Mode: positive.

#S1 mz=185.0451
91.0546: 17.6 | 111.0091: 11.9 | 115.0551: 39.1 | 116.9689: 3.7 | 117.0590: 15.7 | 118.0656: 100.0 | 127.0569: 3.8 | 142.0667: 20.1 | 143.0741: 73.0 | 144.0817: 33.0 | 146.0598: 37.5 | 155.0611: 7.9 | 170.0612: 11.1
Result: Tentative composition C8H9O5+. A better scan would help confirm this. Some main peaks are unassigned, so the spectrum may be mixed. RT 0.9 min.

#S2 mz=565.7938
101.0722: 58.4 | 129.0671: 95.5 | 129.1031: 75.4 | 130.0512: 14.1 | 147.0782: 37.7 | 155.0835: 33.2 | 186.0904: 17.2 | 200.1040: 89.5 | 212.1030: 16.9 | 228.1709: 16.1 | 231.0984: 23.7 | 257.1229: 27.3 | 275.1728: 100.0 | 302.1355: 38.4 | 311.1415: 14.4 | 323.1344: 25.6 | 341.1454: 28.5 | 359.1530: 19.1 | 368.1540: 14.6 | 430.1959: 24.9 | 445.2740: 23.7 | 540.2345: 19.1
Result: Low-mass fragments fit 130.0512 C5H8NO3+, 129.1031 C6H13N2O+, 101.0722 C4H9N2O+. RT 1.1 min.

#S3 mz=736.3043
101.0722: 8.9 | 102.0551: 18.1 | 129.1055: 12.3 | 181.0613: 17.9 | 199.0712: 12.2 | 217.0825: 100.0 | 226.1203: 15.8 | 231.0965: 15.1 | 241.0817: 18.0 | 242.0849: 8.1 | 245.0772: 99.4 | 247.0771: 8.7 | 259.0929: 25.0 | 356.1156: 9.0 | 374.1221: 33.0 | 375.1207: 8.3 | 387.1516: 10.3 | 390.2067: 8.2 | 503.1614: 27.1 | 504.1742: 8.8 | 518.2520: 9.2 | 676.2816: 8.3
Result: Low-mass fragments fit 102.0551 C4H8NO2+, 101.0722 C4H9N2O+. RT 2.8 min.

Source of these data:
Source given for the study: food metagenome
Mass spectrometer: maXis
This injection: material: food; extract: ethanol-water; method: C18 reverse phase, positive ESI, maXis Impact HD
Data set: GFOP - Food - Plate1-26;28
Repository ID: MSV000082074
